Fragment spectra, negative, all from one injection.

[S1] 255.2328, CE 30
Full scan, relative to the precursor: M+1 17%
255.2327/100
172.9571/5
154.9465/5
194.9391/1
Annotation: Best ion formula, uncertain: C16H31O2-. Retention 1294 s.

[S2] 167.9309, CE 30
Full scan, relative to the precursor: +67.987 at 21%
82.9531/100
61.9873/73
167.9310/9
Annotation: Reads as inorganic or metal-containing ion. A better scan would help confirm this. Retention 1295 s.

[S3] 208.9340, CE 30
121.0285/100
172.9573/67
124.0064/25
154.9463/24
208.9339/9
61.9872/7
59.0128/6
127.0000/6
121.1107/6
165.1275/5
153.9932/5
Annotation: Reads as metal adduct ion. Retention 1293 s.

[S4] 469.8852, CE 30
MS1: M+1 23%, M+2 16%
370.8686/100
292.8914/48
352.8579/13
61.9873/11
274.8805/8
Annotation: Reads as inorganic or metal-containing ion. Retention 1294 s.

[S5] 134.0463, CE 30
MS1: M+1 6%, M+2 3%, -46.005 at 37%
134.0463/100 = C5H4N5- precursor
107.0353/7 = C4H3N4-
92.0241/2 = C4H2N3-
84.9007/1
63.0720/1
Annotation: The ion is C5H4N5-. A better scan would help confirm this. Retention 1293 s.

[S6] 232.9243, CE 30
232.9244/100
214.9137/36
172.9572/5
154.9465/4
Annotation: Reads as inorganic or metal-containing ion. Retention 1294 s.

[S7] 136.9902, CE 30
94.9796/100 = CH3O3S-
76.9690/15 = CHO2S-
125.8834/9
Annotation: Best ion formula, uncertain: C3H5O4S-. Retention 1294 s.

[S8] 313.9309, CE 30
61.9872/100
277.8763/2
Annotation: Reads as inorganic or metal-containing ion. Retention 1295 s.

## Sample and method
Sample origin: Mus musculus
Mass spectrometer: Thermo Q Exactive HF-X Orbitrap
Study design: Liver-specific Pptc7 knockout (AAV8-Cre in Pptc7-flox mice) was compared with control vector mice under fed or 18 h fasting conditions. The study profiles liver metabolites to explore metabolic changes from Pptc7 loss. All knockout samples are fasted and all wild-type samples are fed.
Extract: acetonitrile/methanol/water 4/4/2
Method: HILIC negative mode
Genotype: hepatic Pptc7 knockout
Material: Liver
Treatment: fasting 18 h
Title: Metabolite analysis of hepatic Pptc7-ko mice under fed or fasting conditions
